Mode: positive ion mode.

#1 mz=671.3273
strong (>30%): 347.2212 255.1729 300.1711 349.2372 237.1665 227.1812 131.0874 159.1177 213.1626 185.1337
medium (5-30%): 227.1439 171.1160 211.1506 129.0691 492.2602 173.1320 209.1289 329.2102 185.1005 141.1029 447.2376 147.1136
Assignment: Precursor loses C12H20O10 to 347.2212. Small ions: 173.1320 C13H17+, 171.1160 C13H15+, 141.1029 C7H13N2O+, 129.0691 C10H9+. No formula scored well. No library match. tR 4.8 min.

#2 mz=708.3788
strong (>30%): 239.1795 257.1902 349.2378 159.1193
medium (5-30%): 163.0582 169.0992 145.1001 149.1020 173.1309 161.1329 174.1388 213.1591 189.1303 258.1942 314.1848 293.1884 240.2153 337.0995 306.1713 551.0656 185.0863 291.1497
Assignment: Small ions: 161.1329 C12H17+. No formula scored well. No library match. tR 4.9 min.

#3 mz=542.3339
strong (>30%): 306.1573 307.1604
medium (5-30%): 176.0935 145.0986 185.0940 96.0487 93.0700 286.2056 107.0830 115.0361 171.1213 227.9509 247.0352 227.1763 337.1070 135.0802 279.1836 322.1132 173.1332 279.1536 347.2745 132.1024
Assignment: Small ions: 173.1332 C13H17+, 132.1024 C6H14NO2+, 93.0700 C7H9+. No formula scored well. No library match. tR 5.1 min.

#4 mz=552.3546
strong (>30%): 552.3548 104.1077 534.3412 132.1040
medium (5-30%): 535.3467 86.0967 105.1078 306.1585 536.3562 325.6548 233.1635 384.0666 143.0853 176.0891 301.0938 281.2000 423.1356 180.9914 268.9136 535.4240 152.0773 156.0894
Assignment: Small ions: 143.0853 C11H11+, 104.1077 C5H14NO+, 86.0967 C5H12N+. Commonly read as 104.1077 (choline), 86.0967 (leucine or isoleucine immonium), though other structures fit. No formula scored well. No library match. tR 5.2 min.

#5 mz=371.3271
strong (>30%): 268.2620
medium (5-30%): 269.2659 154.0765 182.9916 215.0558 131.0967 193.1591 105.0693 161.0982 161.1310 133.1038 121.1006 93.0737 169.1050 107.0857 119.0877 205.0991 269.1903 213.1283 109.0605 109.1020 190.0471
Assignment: Composition C21H43N2O3+; not identified further. This scan alone may not settle the call. tR 5.7 min.

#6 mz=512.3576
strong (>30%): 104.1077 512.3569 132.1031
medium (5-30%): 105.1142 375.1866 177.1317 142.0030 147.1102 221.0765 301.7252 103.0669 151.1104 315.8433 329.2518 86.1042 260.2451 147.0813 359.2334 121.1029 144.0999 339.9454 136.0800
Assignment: Small ions: 105.1142 C3H13N4+, 104.1077 C5H14NO+. Commonly read as 104.1077 (choline), though other structures fit. No formula scored well. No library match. tR 5.9 min.

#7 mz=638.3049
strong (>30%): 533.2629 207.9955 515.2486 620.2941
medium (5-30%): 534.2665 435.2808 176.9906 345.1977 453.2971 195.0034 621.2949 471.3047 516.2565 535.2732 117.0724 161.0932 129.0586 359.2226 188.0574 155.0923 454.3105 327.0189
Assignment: Precursor loses H2O to 620.2941. Small ions: 155.0923 C6H11N4O+. No formula scored well. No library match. tR 6.0 min.

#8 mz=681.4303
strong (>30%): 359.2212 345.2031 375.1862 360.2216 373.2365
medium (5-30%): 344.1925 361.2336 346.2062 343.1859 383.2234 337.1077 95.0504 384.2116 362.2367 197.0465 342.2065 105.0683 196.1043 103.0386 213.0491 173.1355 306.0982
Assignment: Small ions: 103.0386 C4H7O3+. No formula scored well. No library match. tR 6.0 min.

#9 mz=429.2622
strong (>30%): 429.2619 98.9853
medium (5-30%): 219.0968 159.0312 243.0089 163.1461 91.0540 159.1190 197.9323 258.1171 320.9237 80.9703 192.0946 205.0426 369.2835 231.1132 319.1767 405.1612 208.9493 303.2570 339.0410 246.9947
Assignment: Small ions: 91.0540 C7H7+. Commonly read as 91.0540 (benzyl or tropylium), though other structures fit. No formula scored well. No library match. tR 6.1 min.

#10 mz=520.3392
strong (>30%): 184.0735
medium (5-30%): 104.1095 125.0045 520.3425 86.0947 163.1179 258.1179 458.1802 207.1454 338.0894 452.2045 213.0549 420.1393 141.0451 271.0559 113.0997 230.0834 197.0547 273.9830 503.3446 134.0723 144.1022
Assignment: Main product ions: 213.0549 C13H9O3+, 184.0735 C5H15NO4P+, 144.1022 C7H14NO2+. Tentatively the lipid LPC 18:2 (C26H50NO7P, [M+H]+). tR 6.2 min.

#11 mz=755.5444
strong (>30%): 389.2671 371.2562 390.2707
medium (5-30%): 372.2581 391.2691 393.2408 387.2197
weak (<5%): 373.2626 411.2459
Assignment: Tentative composition C44H76NaO8+. tR 7.0 min.

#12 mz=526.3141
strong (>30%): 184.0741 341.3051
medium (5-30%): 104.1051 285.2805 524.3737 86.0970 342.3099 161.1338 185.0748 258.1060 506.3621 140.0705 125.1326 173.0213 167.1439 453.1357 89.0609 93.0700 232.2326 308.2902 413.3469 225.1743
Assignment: Assigned ions: 341.3051 C21H41O3+, 184.0741 C5H15NO4P+, 86.0970 C5H12N+. Tentatively the lipid LPS 18:0 (C24H48NO9P, [M+H]+). tR 7.0 min.

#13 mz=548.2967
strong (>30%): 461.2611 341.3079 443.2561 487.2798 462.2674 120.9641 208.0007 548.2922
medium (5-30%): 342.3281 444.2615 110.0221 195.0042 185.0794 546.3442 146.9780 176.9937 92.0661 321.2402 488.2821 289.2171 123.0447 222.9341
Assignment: Fragments: 487.2798 C23H45NaO7P+, 443.2561 C23H40O6P+. Tentative composition C24H48NNaO9P+. tR 7.1 min.

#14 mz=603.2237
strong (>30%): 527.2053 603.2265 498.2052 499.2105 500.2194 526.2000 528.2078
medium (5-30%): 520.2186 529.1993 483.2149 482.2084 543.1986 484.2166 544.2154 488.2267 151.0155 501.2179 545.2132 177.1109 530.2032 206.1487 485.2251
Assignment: Candidate ion formulas, none certain: C30H34F3N4O4S+ (score 0.14, explains 100%). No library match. tR 7.9 min.

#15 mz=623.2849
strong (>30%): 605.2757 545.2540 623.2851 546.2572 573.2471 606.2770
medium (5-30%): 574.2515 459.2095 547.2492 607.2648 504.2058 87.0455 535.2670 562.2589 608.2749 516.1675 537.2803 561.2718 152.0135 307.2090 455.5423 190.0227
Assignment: Precursor loses H2O to 605.2757. Fragments: 605.2757 C36H37N4O5+, 573.2471 C35H33N4O4+, 546.2572 C31H36N3O6+, 545.2540 C34H33N4O3+, 504.2058 C35H26N3O+. Tentative composition C36H39N4O6+. Class: Tetrapyrroles and derivatives. tR 8.5 min.

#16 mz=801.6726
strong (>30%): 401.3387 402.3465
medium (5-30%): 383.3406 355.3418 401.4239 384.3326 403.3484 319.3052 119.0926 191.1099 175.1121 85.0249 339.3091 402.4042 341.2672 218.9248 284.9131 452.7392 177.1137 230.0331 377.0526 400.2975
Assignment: Tentative composition C54H89O4+. This ion alone may not settle the call. tR 8.7 min.

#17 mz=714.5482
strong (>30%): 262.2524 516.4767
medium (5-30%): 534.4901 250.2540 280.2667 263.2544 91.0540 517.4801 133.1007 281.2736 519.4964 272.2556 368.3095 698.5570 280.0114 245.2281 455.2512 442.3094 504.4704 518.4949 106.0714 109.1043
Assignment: Fragments: 534.4901 C34H64NO3+, 516.4767 C34H62NO2+, 262.2524 C18H32N+. Likely the lipid HexCer 34:2;O3 (C40H75NO9, [M+H]+). tR 9.4 min.

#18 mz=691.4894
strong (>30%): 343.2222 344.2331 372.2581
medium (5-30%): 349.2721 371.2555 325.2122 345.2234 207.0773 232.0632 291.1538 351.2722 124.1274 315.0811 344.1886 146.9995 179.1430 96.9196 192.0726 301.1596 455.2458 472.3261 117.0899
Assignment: No formula scored well. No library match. tR 9.7 min.

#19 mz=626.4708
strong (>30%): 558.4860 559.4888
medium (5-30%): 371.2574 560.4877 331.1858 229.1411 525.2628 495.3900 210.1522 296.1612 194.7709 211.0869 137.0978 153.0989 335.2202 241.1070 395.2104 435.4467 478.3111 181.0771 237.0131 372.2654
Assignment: No formula scored well. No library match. tR 10.6 min.

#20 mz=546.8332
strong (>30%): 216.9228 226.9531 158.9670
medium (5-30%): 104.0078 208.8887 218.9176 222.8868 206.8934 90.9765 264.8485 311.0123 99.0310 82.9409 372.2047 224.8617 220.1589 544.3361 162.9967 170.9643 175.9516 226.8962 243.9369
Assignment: Likely inorganic or metal-containing ion. tR 13.1 min.

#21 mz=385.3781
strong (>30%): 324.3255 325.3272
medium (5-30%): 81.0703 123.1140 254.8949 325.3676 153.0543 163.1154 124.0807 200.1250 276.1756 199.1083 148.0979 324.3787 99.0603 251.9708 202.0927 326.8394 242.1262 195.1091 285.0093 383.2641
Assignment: Fragment formulas: 324.3255 C21H42NO+, 81.0703 C6H9+. Tentative composition C23H49N2O2+. tR 13.2 min.

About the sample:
Source given for the study: Porites
Instrument: maXis
Method: maXis QTOF
Data set: Coral Interface Metabolomics
